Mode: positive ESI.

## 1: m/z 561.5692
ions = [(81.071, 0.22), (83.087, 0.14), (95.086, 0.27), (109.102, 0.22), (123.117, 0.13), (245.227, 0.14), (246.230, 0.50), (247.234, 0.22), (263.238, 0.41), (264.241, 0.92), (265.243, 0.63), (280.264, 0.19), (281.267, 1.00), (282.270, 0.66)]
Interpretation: Low-mass fragments fit 123.117 C9H15+, 109.102 C8H13+, 95.086 C7H11+, 83.087 C6H11+, 81.071 C6H9+. RT = 8.4 min

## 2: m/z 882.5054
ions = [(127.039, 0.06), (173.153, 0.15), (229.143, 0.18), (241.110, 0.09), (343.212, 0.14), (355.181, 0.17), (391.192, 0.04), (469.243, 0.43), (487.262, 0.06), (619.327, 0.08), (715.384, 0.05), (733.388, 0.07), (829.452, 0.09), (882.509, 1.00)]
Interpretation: Best ion formula, uncertain: C42H76NO18+. RT = 8.3 min.
Assigned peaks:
- 127.039: C6H7O3+
- 173.153: C10H21O2+
- 229.143: C12H21O4+
- 343.212: C18H31O6+
- 391.192: C25H27O4+
- 469.243: C24H37O9+
- 619.327: C30H51O13+
- 733.388: C32H61O18+
- 829.452: C42H69O16+
- 882.509: C42H76NO18+ precursor

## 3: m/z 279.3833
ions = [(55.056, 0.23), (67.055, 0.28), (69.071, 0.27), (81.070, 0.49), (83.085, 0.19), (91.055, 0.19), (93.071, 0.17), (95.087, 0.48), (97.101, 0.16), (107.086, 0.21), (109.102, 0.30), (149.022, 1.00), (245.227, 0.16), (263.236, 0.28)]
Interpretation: Low-mass fragments fit 69.071 C5H9+, 67.055 C5H7+, 55.056 C4H7+. RT = 8.4 min

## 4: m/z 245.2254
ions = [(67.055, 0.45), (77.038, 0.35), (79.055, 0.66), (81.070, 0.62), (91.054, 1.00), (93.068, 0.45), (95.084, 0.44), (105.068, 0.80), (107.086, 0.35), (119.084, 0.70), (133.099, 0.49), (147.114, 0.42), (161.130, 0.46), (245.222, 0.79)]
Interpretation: Low-mass fragments fit 107.086 C8H11+, 79.055 C6H7+, 67.055 C5H7+. RT = 8.4 min

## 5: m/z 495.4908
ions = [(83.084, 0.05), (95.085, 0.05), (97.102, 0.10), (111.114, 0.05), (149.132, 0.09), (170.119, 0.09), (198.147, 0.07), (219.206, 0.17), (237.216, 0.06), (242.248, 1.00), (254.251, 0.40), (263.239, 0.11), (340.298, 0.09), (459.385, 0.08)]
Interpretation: Best ion formula, uncertain: C31H63N2O2+. RT = 8.2 min.
Structure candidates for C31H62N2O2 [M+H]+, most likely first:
- N-[(pentadecanoylamino)methyl]pentadecanamide, CCCCCCCCCCCCCCC(=O)NCNC(=O)CCCCCCCCCCCCCC: 0.24
- other: 0.76
Assigned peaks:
- 83.084: C6H11+
- 95.085: C7H11+
- 97.102: C7H13+
- 149.132: C11H17+
- 170.119: C9H16NO2+
- 219.206: C11H27N2O2+
- 242.248: C15H32NO+
- 254.251: C16H32NO+
- 263.239: C18H31O+

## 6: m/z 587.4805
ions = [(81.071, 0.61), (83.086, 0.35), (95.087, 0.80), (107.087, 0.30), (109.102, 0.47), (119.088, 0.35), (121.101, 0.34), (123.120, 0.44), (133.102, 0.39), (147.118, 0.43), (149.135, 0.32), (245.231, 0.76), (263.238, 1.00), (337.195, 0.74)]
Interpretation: Low-mass fragments fit 109.102 C8H13+, 95.087 C7H11+, 83.086 C6H11+, 81.071 C6H9+. RT = 8.3 min

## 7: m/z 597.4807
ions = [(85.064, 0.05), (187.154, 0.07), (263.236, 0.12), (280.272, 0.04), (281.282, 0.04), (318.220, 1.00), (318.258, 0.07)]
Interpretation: Best ion formula, uncertain: C36H66KN2O2+. This ion alone may not settle the call. RT = 8.4 min.
Assigned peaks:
- 85.064: C5H9O+
- 263.236: C18H31O+
- 281.282: C19H37O+
- 318.258: C19H37KN+

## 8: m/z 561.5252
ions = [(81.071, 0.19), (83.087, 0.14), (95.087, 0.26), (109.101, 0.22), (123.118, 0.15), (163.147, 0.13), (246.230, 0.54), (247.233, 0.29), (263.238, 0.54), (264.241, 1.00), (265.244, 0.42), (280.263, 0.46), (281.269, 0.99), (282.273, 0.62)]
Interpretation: Best ion formula, uncertain: C36H67N2O2+. What was isolated is the M+2 isotope of that ion. RT = 8.3 min

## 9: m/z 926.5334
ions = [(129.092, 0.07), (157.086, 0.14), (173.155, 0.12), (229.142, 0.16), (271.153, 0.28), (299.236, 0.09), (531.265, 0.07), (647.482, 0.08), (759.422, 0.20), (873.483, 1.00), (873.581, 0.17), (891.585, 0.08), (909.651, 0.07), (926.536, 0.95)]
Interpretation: Low-mass fragments fit 173.155 C10H21O2+, 129.092 C7H13O2+. RT = 8.3 min

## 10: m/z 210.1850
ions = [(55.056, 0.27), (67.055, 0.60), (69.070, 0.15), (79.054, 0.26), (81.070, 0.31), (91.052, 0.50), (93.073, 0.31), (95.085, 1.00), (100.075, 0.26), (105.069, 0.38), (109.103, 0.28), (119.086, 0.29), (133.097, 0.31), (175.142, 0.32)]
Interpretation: Best ion formula, uncertain: C13H24NO+. RT = 8.4 min.
Structure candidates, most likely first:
- Labienoxime, C=CC(C)=CCC(C)(C)C(=NO)C(C)C as [M+H]+: 0.13
- CC(C)=CCCC(C)=CCCC(C)=NO as [M+H]+: 0.08
- CCC(=NO)C1CC2(C)CCC1C2(C)C as [M+H]+: 0.05
- CC12CCC(C(N)(CCCO)C1)C(C)(C)O2 as [M+H-H2O]+: 0.03
- other: 0.71
Assigned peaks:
- 67.055: C5H7+
- 69.070: C5H9+
- 79.054: C6H7+
- 81.070: C6H9+
- 95.085: C7H11+
- 100.075: C5H10NO+
- 105.069: C8H9+
- 109.103: C8H13+

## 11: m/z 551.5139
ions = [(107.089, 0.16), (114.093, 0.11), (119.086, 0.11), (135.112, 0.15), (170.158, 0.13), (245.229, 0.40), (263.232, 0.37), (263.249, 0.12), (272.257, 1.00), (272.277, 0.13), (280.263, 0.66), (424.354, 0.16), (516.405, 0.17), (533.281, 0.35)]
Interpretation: Tentative formulas, best first: C34H67N2O3+, score 0.51. If right, neutral C34H66N2O3, [M+H]+. Under C34H67N2O3+: main product ions: 280.263 C18H34NO+, 272.257 C16H34NO2+, 263.249 C17H31N2+, 263.232 C13H31N2O3+, 245.229 C18H29+, 135.112 C5H15N2O2+, 119.086 C9H11+. RT = 8.4 min

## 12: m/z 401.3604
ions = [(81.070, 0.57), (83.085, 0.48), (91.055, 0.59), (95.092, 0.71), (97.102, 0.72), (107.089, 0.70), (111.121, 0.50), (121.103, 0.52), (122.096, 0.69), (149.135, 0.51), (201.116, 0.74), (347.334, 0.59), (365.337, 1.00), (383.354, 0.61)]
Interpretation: Best ion formula, uncertain: C24H49O4+. A better scan would help confirm this. RT = 8.4 min

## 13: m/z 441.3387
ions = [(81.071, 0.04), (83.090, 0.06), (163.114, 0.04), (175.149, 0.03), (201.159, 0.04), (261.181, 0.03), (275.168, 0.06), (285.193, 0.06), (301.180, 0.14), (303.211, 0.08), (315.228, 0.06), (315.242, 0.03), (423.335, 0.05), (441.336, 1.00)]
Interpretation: Low-mass fragments fit 81.071 C6H9+. RT = 8.3 min

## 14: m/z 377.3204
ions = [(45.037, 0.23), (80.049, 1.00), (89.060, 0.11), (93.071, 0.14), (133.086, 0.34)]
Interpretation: Low-mass fragments fit 93.071 C7H9+, 89.060 C4H9O2+. RT = 8.4 min

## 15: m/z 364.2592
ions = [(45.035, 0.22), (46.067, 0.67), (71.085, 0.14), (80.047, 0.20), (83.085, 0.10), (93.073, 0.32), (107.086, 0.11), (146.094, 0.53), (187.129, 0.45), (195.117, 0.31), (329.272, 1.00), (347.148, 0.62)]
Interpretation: Low-mass fragments fit 107.086 C8H11+, 83.085 C6H11+, 71.085 C5H11+, 45.035 C2H5O+. RT = 8.2 min

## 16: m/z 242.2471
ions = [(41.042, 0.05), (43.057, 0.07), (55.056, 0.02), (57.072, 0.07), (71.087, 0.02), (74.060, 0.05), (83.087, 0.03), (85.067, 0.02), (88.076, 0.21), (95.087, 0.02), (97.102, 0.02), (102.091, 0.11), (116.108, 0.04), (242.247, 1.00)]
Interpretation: [M+H]+ of C15H31NO; a weak lead is Pentadecanamide, CCCCCCCCCCCCCCC(N)=O or something close to it. Likely class: Fatty Acyls. RT = 8.4 min.
Structure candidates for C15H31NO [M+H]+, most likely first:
- Pentadecanamide, CCCCCCCCCCCCCCC(N)=O: 0.29
- other: 0.71
Assigned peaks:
- 74.060: C3H8NO+
- 88.076: C4H10NO+
- 95.087: C7H11+
- 97.102: C7H13+
- 102.091: C5H12NO+
- 116.108: C6H14NO+
- 242.247: C15H32NO+ precursor

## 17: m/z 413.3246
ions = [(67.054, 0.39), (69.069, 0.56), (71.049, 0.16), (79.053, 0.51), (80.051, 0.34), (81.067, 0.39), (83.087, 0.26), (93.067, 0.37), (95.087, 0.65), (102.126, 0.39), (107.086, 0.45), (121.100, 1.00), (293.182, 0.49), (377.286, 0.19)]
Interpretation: Low-mass fragments fit 107.086 C8H11+, 80.051 C5H6N+, 69.069 C5H9+. RT = 8.2 min

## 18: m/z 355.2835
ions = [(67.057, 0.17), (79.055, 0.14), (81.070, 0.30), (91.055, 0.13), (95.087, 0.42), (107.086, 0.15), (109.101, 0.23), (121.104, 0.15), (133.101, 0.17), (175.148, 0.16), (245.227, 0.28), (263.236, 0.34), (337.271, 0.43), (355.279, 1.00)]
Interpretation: Low-mass fragments fit 107.086 C8H11+, 91.055 C7H7+, 81.070 C6H9+, 79.055 C6H7+. RT = 8.4 min

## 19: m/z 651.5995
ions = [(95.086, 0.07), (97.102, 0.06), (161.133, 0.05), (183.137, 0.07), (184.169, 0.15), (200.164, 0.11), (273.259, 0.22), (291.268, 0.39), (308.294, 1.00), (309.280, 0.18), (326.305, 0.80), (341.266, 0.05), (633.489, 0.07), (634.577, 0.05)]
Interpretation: Best ion formula, uncertain: C40H79N2O4+. RT = 8.2 min.
Assigned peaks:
- 95.086: C7H11+
- 97.102: C7H13+
- 161.133: C12H17+
- 183.137: C11H19O2+
- 184.169: C11H22NO+
- 200.164: C11H22NO2+
- 273.259: C20H33+
- 291.268: C20H35O+
- 308.294: C20H38NO+
- 309.280: C20H37O2+
- 326.305: C20H40NO2+
- 341.266: C20H37O4+
- 634.577: C40H76NO4+

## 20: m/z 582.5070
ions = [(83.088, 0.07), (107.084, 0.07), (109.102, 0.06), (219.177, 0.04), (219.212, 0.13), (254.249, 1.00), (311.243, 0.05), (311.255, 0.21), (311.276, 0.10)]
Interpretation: Best ion formula, uncertain: C35H68NO5+. A better scan would help confirm this. RT = 8.2 min.
Assigned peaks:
- 109.102: C8H13+
- 219.212: C16H27+
- 254.249: C16H32NO+
- 311.276: C23H35+

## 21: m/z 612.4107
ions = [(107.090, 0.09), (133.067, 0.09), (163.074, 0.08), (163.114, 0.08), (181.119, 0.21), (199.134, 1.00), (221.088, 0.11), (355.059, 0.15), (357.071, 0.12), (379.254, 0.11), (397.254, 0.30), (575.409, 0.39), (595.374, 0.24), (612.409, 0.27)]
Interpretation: Composition C33H58NO9+; not identified further. A better scan would help confirm this. RT = 8.2 min

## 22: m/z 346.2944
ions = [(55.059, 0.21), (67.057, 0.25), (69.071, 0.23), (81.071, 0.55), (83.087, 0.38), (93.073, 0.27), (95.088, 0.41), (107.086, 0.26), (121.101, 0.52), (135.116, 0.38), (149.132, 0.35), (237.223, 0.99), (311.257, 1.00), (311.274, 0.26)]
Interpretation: C19H40NO4+; most likely C19H36O4 as [M+NH4]+. No structure assigned. Likely class: Glycerolipids. RT = 8.2 min.
Assigned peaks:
- 69.071: C5H9+
- 81.071: C6H9+
- 83.087: C6H11+
- 107.086: C8H11+
- 121.101: C9H13+
- 135.116: C10H15+
- 149.132: C11H17+
- 237.223: C16H29O+
- 311.257: C19H35O3+

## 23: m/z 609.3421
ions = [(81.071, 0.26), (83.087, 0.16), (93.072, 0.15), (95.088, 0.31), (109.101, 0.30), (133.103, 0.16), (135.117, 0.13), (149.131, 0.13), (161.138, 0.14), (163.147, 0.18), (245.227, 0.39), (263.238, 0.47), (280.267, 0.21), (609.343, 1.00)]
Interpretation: Low-mass fragments fit 135.117 C10H15+, 83.087 C6H11+, 81.071 C6H9+. RT = 8.4 min

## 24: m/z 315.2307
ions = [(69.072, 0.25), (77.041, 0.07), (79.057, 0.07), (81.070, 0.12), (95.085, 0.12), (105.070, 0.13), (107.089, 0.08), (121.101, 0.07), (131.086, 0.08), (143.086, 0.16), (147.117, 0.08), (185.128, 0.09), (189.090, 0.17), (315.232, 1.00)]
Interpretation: Low-mass fragments fit 143.086 C11H11+, 131.086 C10H11+, 121.101 C9H13+, 81.070 C6H9+. RT = 8.3 min

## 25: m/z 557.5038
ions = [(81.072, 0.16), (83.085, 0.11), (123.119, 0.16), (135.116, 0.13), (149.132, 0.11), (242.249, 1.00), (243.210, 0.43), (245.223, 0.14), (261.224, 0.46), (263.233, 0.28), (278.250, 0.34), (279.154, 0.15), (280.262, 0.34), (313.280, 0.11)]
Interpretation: Low-mass fragments fit 83.085 C6H11+. RT = 8.4 min

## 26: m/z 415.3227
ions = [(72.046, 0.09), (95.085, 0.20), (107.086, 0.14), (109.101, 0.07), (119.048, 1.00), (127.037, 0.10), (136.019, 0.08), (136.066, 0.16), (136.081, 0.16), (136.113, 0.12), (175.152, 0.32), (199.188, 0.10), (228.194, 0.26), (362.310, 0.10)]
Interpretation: Low-mass fragments fit 136.113 C9H14N+, 107.086 C8H11+, 72.046 C3H6NO+. RT = 8.3 min

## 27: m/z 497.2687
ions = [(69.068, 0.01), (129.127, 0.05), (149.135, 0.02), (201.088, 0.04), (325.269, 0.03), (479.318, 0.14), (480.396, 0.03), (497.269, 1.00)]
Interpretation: Best ion formula, uncertain: C28H42KO5+. This ion alone may not settle the call. RT = 8.3 min

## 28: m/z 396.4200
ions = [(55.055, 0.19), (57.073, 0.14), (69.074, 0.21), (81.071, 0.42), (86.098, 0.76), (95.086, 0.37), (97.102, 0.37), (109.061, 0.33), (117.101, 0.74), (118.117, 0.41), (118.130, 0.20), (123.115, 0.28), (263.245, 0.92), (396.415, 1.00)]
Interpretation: Low-mass fragments fit 117.101 C5H13N2O+, 97.102 C7H13+, 95.086 C7H11+, 86.098 C5H12N+, 81.071 C6H9+, 55.055 C4H7+. RT = 8.3 min

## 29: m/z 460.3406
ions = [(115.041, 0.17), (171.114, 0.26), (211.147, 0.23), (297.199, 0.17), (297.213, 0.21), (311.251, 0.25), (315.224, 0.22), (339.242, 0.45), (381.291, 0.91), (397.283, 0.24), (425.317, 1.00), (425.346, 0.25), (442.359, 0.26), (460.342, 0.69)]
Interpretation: Best ion formula, uncertain: C28H46NO4+. This ion alone may not settle the call. RT = 8.2 min

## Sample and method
Source given for the study: unidentified soil organisms
Acquired on: TripleTOF 5600
Method: positive mode, TripleTOF 5600
Material: soil
Data set: Nitrogen deposition soil samples
